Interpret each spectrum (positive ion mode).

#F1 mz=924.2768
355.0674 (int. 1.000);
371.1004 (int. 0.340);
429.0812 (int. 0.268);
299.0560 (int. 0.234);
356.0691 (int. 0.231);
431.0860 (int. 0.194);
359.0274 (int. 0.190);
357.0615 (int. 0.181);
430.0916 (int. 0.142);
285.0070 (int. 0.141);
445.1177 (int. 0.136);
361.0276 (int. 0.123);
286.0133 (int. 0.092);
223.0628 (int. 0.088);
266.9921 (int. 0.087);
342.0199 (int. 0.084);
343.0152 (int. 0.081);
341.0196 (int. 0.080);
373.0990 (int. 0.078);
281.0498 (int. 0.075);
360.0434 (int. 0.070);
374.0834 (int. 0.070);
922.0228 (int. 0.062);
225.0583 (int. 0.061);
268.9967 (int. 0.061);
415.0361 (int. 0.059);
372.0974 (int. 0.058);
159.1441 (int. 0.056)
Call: Reads as siloxane background ion. This scan alone may not settle the call. Eluted at 10.0 min.

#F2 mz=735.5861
391.2587 (int. 1.000) "C22H35N2O4+";
392.2668 (int. 0.438);
732.4348 (int. 0.340);
409.2708 (int. 0.328) "C22H37N2O5+";
297.1457 (int. 0.323);
521.3954 (int. 0.311) "C30H53N2O5+";
651.5433 (int. 0.197) "C42H71N2O3+ loss of CH8O4";
279.1315 (int. 0.175) "C14H19N2O4+";
623.4761 (int. 0.163);
493.4034 (int. 0.149);
251.1453 (int. 0.147);
164.1203 (int. 0.146);
163.1116 (int. 0.112) "C11H15O+";
163.1306 (int. 0.110);
401.2208 (int. 0.108);
381.2894 (int. 0.106) "C25H37N2O+";
280.1318 (int. 0.103) "C18H18NO2+";
522.3946 (int. 0.097);
282.1352 (int. 0.095);
203.0698 (int. 0.091) "C12H11O3+";
393.2515 (int. 0.087) "C25H33N2O2+";
539.3427 (int. 0.087);
450.2935 (int. 0.086);
651.6104 (int. 0.084);
540.4031 (int. 0.083);
150.0601 (int. 0.077);
477.3835 (int. 0.074);
494.4203 (int. 0.070) "C30H56NO4+"
Call: Best ion formula, uncertain: C43H79N2O7+. Eluted at 9.8 min.

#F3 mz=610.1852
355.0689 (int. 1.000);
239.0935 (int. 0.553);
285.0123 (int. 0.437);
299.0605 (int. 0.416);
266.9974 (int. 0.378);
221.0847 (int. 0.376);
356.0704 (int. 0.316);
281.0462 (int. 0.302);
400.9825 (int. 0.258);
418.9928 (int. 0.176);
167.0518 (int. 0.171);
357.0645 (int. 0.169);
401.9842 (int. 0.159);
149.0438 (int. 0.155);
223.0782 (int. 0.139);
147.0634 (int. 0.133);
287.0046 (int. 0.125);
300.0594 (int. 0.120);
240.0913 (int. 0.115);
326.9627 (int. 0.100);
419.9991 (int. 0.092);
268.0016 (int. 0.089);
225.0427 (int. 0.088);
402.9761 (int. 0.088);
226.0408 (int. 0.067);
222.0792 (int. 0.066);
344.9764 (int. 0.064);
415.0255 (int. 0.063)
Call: Reads as siloxane background ion. This scan alone may not settle the call. Eluted at 10.2 min.

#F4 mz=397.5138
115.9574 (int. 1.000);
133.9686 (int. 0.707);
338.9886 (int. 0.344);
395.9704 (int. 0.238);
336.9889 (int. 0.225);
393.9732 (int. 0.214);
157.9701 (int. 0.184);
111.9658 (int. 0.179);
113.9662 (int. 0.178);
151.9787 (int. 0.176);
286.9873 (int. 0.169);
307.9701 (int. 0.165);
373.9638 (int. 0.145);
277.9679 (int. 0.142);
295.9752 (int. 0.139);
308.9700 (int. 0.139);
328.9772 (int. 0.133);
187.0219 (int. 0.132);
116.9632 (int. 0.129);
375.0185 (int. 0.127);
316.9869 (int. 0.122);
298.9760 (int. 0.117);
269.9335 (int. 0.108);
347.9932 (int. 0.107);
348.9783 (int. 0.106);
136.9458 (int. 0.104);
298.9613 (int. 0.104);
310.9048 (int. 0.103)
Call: Reads as inorganic or metal-containing ion. This scan alone may not settle the call. Eluted at 12.8 min.

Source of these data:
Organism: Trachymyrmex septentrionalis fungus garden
Mass spectrometer: maXis
Material: fungus garden
Extract: DCM:MeOH 2:1
Method: C18 UHPLC, maXis Q-TOF ESI
Study: 20180213 NSF FGA metadata MassIVE
